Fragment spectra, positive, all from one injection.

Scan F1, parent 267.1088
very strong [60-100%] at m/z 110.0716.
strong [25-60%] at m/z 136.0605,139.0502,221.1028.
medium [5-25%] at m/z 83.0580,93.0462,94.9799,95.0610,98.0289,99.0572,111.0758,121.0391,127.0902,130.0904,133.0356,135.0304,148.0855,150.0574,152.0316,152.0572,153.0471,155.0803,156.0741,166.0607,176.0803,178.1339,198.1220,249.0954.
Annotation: Likely formula C11H14N4O4 ([M+H]+, ion C11H15N4O4+). Eluted at 0.3 min.
Candidates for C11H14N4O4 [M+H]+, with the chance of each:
O=C1CCC(C(=O)NC(Cc2cnc[nH]2)C(=O)O)N1 (0.40)
O=C1CCC(C(=O)NC(Cc2ncc[nH]2)C(=O)O)N1 (in silico) (0.04)
none of these (0.56)
Peaks:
95.0610: C5H7N2+
110.0716: C5H8N3+
121.0391: C6H5N2O+
135.0304: C5H3N4O+
136.0605: C4H10NO4+
139.0502: C6H7N2O2+
148.0855: C8H10N3+
155.0803: C7H11N2O2+
166.0607: C7H8N3O2+
176.0803: C9H10N3O+
221.1028: C10H13N4O2+
249.0954: C11H13N4O3+

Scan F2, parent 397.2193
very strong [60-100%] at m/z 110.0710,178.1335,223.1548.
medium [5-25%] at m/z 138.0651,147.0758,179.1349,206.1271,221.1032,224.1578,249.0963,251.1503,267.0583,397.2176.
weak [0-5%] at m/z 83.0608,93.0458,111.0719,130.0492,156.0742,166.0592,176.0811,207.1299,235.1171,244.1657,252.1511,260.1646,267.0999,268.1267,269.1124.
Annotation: Tentatively CC(C)CC(NC(=O)C(N)Cc1cnc[nH]1)C(=O)NC(CCC(N)=O)C(=O)O or a related isomer (C17H28N6O5, [M+H]+). Eluted at 0.3 min.
Candidates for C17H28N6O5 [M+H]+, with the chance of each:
CC(C)CC(NC(=O)C(N)Cc1cnc[nH]1)C(=O)NC(CCC(N)=O)C(=O)O (0.10)
CCC(C)C(NC(=O)C(N)Cc1cnc[nH]1)C(=O)NC(CCC(N)=O)C(=O)O (0.04)
none of these (0.86)
Peaks:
110.0710: C5H8N3+
130.0492: C5H8NO3+
138.0651: C6H8N3O+
147.0758: C5H11N2O3+
176.0811: C9H10N3O+
178.1335: C10H16N3+
206.1271: C11H16N3O+
221.1032: C10H13N4O2+
235.1171: C11H15N4O2+
249.0963: C11H13N4O3+
269.1124: C12H17N2O5+
397.2176: C17H29N6O5+ (precursor)

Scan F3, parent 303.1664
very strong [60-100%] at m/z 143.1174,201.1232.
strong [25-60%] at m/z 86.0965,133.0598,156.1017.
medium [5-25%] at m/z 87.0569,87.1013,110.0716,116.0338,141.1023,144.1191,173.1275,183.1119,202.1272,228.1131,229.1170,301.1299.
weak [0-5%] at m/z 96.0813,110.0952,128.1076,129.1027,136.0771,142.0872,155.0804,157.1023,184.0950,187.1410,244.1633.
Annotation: Likely formula C12H22N4O5 ([M+H]+, ion C12H23N4O5+). A better scan would help confirm this. Eluted at 0.4 min.
Peaks:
86.0965: C5H12N+
110.0716: C5H8N3+
116.0338: C4H6NO3+
133.0598: C4H9N2O3+
141.1023: C7H13N2O+
143.1174: C7H15N2O+
156.1017: C8H14NO2+
173.1275: C8H17N2O2+
183.1119: C9H15N2O2+
201.1232: C9H17N2O3+
229.1170: C10H17N2O4+

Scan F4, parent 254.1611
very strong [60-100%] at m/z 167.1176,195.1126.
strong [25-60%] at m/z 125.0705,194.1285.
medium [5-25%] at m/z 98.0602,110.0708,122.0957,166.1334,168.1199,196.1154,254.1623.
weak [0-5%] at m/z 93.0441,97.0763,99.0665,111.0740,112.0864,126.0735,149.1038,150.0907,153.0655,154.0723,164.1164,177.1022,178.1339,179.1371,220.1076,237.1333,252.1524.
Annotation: Tentatively Verpacamide A, NC(N)=NCCCC1NC(=O)C2CCCN2C1=O or a related isomer (C11H19N5O2, [M+H]+). Eluted at 0.4 min.
Candidates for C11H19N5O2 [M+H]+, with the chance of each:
Verpacamide A, NC(N)=NCCCC1NC(=O)C2CCCN2C1=O (0.66)
none of these (0.34)
Peaks:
98.0602: C5H8NO+
110.0708: C5H8N3+
122.0957: C8H12N+
125.0705: C6H9N2O+
166.1334: C9H16N3+
167.1176: C9H15N2O+
194.1285: C10H16N3O+
195.1126: C10H15N2O2+
254.1623: C11H20N5O2+ (precursor)

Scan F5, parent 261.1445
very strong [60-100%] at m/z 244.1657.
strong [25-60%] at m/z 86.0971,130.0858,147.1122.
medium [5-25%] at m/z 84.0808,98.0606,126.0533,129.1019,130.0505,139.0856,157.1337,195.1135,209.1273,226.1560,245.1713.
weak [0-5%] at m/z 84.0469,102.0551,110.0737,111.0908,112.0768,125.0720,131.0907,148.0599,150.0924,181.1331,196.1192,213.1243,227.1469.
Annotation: Likely formula C11H20N2O5 ([M+H]+, ion C11H21N2O5+). Likely class: Carboxylic acids and derivatives. Eluted at 0.4 min.
Peaks:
84.0808: C5H10N+
86.0971: C5H12N+
98.0606: C5H8NO+
126.0533: C6H8NO2+
129.1019: C6H13N2O+
130.0505: C5H8NO3+
130.0858: C6H12NO2+
139.0856: C7H11N2O+
147.1122: C6H15N2O2+
157.1337: C8H17N2O+
195.1135: C10H15N2O2+

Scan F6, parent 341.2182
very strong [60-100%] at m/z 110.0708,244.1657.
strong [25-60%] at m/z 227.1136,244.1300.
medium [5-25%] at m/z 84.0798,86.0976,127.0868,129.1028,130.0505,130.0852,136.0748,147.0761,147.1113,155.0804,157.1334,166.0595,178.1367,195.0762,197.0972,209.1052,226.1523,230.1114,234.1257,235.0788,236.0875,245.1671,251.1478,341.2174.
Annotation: [M+H]+ of C16H28N4O4; probably prolylprolyllysine, NCCCCC(NC(=O)C1CCCN1C(=O)C1CCCN1)C(=O)O or a near isomer. Eluted at 0.4 min.
Candidates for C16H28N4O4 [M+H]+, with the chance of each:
prolylprolyllysine, NCCCCC(NC(=O)C1CCCN1C(=O)C1CCCN1)C(=O)O (0.44)
none of these (0.56)
Peaks:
84.0798: C5H10N+
110.0708: C5H8N3+
127.0868: C6H11N2O+
129.1028: C6H13N2O+
130.0505: C5H8NO3+
130.0852: C6H12NO2+
136.0748: C8H10NO+
147.0761: C5H11N2O3+
147.1113: C6H15N2O2+
155.0804: C7H11N2O2+
157.1334: C8H17N2O+
166.0595: C7H8N3O2+
195.0762: C9H11N2O3+
209.1052: C14H13N2+
226.1523: C11H20N3O2+
227.1136: C9H15N4O3+
230.1114: C9H16N3O4+
251.1478: C12H19N4O2+
341.2174: C16H29N4O4+ (precursor)

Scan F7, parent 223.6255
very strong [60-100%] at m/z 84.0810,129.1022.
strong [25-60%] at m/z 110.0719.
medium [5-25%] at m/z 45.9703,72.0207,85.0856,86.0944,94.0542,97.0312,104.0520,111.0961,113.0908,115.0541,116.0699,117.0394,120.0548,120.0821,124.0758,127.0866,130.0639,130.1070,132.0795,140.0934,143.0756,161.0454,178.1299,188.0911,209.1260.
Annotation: Not annotated. Eluted at 0.5 min.

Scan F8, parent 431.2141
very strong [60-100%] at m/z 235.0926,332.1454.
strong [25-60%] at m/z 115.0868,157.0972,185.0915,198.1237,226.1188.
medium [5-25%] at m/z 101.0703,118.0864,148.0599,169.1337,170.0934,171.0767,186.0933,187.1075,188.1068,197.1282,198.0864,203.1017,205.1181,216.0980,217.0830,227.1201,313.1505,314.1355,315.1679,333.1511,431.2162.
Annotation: Likely formula C18H30N4O8 ([M+H]+, ion C18H31N4O8+). Eluted at 0.5 min.
Candidates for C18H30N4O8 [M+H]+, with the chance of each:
CC(C)C(N)C(=O)N1CCCC1C(=O)NC(CO)C(=O)NC(CCC(=O)O)C(=O)O (in silico) (0.13)
none of these (0.87)
Peaks:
101.0703: C4H9N2O+
115.0868: C5H11N2O+
118.0864: C5H12NO2+
148.0599: C5H10NO4+
157.0972: C7H13N2O2+
169.1337: C9H17N2O+
171.0767: C7H11N2O3+
185.0915: C8H13N2O3+
187.1075: C8H15N2O3+
188.1068: C12H14NO+
197.1282: C10H17N2O2+
198.0864: C8H12N3O3+
198.1237: C9H16N3O2+
203.1017: C8H15N2O4+
205.1181: C8H17N2O4+
235.0926: C8H15N2O6+
313.1505: C13H21N4O5+
332.1454: C13H22N3O7+
431.2162: C18H31N4O8+ (precursor)

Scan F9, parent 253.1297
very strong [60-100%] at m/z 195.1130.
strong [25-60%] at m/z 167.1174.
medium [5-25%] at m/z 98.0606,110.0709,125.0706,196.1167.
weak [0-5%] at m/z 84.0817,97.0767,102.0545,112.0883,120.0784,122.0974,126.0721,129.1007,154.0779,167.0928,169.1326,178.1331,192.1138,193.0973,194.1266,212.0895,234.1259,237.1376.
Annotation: Tentative composition C11H17N4O3+. The call may need more than this one scan. Eluted at 0.5 min.
Candidates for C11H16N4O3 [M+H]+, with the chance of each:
Histidylproline, NC(Cc1c[nH]cn1)C(=O)N1CCCC1C(=O)O (0.10)
Pro-His, O=C(O)C(Cc1cnc[nH]1)NC(=O)C1CCCN1 (0.03)
none of these (0.87)
Peaks:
98.0606: C5H8NO+
110.0709: C5H8N3+
125.0706: C6H9N2O+
167.1174: C9H15N2O+
195.1130: C10H15N2O2+

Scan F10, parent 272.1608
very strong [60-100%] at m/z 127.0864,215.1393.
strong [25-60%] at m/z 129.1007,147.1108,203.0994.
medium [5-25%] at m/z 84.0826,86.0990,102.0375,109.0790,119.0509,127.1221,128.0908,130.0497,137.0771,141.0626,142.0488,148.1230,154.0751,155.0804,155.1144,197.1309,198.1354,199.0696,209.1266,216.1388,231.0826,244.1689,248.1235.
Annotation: Likely formula C12H21N3O4 ([M+H]+, ion C12H22N3O4+). Likely class: Carboxylic acids and derivatives. Eluted at 0.5 min.
Candidates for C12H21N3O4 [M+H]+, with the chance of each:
Pro-Gly-Val, CC(C)C(NC(=O)CNC(=O)C1CCCN1)C(=O)O (0.18)
Gly-Pro-Val, CC(C)C(NC(=O)C1CCCN1C(=O)CN)C(=O)O (0.04)
none of these (0.78)
Peaks:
127.0864: C6H11N2O+
127.1221: C7H15N2+
129.1007: C6H13N2O+
130.0497: C5H8NO3+
142.0488: C6H8NO3+
147.1108: C6H15N2O2+
155.0804: C7H11N2O2+
199.0696: C8H11N2O4+
209.1266: C11H17N2O2+
215.1393: C10H19N2O3+

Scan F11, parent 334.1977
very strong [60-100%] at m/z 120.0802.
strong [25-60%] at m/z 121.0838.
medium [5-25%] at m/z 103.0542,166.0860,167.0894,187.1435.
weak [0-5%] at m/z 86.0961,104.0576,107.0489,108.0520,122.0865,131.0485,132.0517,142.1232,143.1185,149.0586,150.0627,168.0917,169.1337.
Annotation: Likely formula C14H27N3O6 ([M+H]+, ion C14H28N3O6+). A better scan would help confirm this. Eluted at 0.5 min.
Peaks:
103.0542: C8H7+
120.0802: C8H10N+
166.0860: C9H12NO2+
187.1435: C9H19N2O2+

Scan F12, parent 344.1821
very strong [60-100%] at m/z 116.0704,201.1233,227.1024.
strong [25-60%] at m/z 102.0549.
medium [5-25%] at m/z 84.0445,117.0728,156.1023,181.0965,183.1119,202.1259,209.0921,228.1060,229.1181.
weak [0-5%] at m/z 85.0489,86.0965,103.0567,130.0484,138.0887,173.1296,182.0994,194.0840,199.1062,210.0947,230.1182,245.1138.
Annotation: Tentatively Glu-Val-Pro, CC(C)C(NC(=O)C(N)CCC(=O)O)C(=O)N1CCCC1C(=O)O or a related isomer (C15H25N3O6, [M+H]+). Likely class: Carboxylic acids and derivatives. Eluted at 0.6 min.
Candidates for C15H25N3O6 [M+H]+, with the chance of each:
Glu-Val-Pro, CC(C)C(NC(=O)C(N)CCC(=O)O)C(=O)N1CCCC1C(=O)O (0.56)
none of these (0.44)
Peaks:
84.0445: C4H6NO+
102.0549: C4H8NO2+
116.0704: C5H10NO2+
156.1023: C8H14NO2+
181.0965: C9H13N2O2+
183.1119: C9H15N2O2+
201.1233: C9H17N2O3+
209.0921: C10H13N2O3+
227.1024: C10H15N2O4+
229.1181: C10H17N2O4+

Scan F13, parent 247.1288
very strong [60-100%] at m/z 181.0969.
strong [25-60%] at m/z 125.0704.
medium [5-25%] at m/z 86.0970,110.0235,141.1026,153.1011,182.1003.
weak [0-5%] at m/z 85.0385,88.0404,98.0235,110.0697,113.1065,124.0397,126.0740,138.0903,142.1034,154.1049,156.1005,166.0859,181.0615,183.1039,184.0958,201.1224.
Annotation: Tentatively aspartylleucine, CC(C)CC(NC(=O)C(N)CC(=O)O)C(=O)O or a related isomer (C10H18N2O5, [M+H]+). Likely class: Carboxylic acids and derivatives. Eluted at 0.6 min.
Peaks:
86.0970: C5H12N+
110.0235: C5H4NO2+
125.0704: C6H9N2O+
141.1026: C7H13N2O+
153.1011: C8H13N2O+
156.1005: C8H14NO2+
181.0969: C9H13N2O2+

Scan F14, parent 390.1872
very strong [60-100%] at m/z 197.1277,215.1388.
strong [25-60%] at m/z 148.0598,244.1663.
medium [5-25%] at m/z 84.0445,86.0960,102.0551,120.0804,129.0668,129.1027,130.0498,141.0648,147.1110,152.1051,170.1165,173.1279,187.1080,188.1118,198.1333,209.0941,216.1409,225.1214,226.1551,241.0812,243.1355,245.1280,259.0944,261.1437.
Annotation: Tentatively Glu-Leu-Glu, CC(C)CC(NC(=O)C(N)CCC(=O)O)C(=O)NC(CCC(=O)O)C(=O)O or a related isomer (C16H27N3O8, [M+H]+). Eluted at 0.6 min.
Peaks:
84.0445: C4H6NO+
86.0960: C5H12N+
102.0551: C4H8NO2+
120.0804: C8H10N+
129.1027: C6H13N2O+
130.0498: C5H8NO3+
141.0648: C6H9N2O2+
147.1110: C6H15N2O2+
148.0598: C5H10NO4+
152.1051: C9H14NO+
170.1165: C9H16NO2+
173.1279: C8H17N2O2+
187.1080: C8H15N2O3+
197.1277: C10H17N2O2+
209.0941: C15H13O+
215.1388: C10H19N2O3+
225.1214: C11H17N2O3+
241.0812: C10H13N2O5+
245.1280: C14H17N2O2+
259.0944: C15H15O4+
261.1437: C11H21N2O5+

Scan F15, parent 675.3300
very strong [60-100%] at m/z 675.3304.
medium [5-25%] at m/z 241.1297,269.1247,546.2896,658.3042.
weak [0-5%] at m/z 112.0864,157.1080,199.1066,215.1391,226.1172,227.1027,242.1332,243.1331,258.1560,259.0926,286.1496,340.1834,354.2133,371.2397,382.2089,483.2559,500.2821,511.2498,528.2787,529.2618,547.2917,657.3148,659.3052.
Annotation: Likely formula C27H46N8O12 ([M+H]+, ion C27H47N8O12+). Likely class: Polypeptides. Eluted at 0.6 min.
Candidates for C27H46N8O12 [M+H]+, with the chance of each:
CC(C)CC(NC(=O)C(CCC(=O)O)NC(=O)C(N)CCCN=C(N)N)C(=O)NC(CCC(=O)O)C(=O)NC(CCC(=O)O)C(=O)O (0.16)
CCC(C)C(NC(=O)C(CCC(=O)O)NC(=O)C(N)CCCNC(=N)N)C(=O)NC(CCC(=O)O)C(=O)NC(CCC(=O)O)C(=O)O (in silico) (0.05)
none of these (0.79)
Peaks:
112.0864: C5H10N3+
157.1080: C6H13N4O+
199.1066: C9H15N2O3+
215.1391: C10H19N2O3+
226.1172: C10H16N3O3+
258.1560: C10H20N5O3+
382.2089: C17H28N5O5+
657.3148: C27H45N8O11+
658.3042: C27H44N7O12+
675.3304: C27H47N8O12+ (precursor)

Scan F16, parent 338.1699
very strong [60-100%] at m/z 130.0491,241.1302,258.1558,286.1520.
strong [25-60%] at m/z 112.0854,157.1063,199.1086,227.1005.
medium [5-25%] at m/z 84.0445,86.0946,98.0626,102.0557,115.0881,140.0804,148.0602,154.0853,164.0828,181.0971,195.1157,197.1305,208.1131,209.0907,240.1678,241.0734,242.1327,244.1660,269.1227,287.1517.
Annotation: Fragments with one fitting formula: 130.0491 C5H8NO3+, 102.0557 C4H8NO2+, 86.0946 C5H12N+, 84.0445 C4H6NO+. Ranked ion formulas (unconfirmed): C16H24N3O5+, score 0.16. Eluted at 0.7 min.

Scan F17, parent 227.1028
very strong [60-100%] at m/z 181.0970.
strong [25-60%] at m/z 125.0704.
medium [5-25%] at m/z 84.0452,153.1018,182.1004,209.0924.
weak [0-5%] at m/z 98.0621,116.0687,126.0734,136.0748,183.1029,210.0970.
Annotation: Tentatively Cyclo(Pro-Glu), O=C(O)CCC1NC(=O)C2CCCN2C1=O or a related isomer (C10H14N2O4, [M+H]+). Eluted at 0.7 min.
Candidates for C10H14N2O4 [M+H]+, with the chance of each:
Cyclo(Pro-Glu), O=C(O)CCC1NC(=O)C2CCCN2C1=O (0.54)
CC(C(=O)O)N1CC(=O)N2CCCC2C1=O (0.04)
none of these (0.42)
Peaks:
84.0452: C4H6NO+
125.0704: C6H9N2O+
153.1018: C8H13N2O+
181.0970: C9H13N2O2+
209.0924: C10H13N2O3+

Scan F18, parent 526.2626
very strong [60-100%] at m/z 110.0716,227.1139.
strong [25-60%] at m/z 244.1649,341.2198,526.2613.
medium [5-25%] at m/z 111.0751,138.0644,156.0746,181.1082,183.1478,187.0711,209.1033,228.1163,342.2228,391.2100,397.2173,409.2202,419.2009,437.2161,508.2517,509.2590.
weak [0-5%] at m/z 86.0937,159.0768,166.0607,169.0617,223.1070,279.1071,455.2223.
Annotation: Tentatively CC(C)CC(NC(=O)CNC(=O)C(N)CCC(=O)O)C(=O)NC(Cc1cnc[nH]1)C(=O)NC(C)C(=O)O or a related isomer (C22H35N7O8, [M+H]+). Likely class: Polypeptides. Eluted at 0.7 min.
Candidates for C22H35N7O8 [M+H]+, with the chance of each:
CC(C)CC(NC(=O)CNC(=O)C(N)CCC(=O)O)C(=O)NC(Cc1cnc[nH]1)C(=O)NC(C)C(=O)O (0.24)
CCC(C)C(NC(=O)CNC(=O)C(N)CCC(=O)O)C(=O)NC(Cc1cnc[nH]1)C(=O)NC(C)C(=O)O (in silico) (0.03)
none of these (0.73)
Peaks:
110.0716: C5H8N3+
166.0607: C7H8N3O2+
181.1082: C8H13N4O+
183.1478: C10H19N2O+
209.1033: C9H13N4O2+
227.1139: C9H15N4O3+
244.1649: C11H22N3O3+
397.2173: C17H29N6O5+
419.2009: C19H27N6O5+
508.2517: C22H34N7O7+
526.2613: C22H36N7O8+ (precursor)

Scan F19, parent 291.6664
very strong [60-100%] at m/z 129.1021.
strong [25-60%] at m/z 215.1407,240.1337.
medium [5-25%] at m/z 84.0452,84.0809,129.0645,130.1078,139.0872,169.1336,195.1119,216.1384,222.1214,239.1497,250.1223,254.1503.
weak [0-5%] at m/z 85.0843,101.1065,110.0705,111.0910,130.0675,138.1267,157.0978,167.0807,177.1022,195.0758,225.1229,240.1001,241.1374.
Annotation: Fragments with one fitting formula: 84.0809 C5H10N+, 84.0452 C4H6NO+. Eluted at 0.8 min.

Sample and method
Source: Staphylococcus aureus
Instrument: impact
Time: 3.5 h
Method: positive polarity, MS2
Medium: CA-MHB
Strain: TCH1516
Study: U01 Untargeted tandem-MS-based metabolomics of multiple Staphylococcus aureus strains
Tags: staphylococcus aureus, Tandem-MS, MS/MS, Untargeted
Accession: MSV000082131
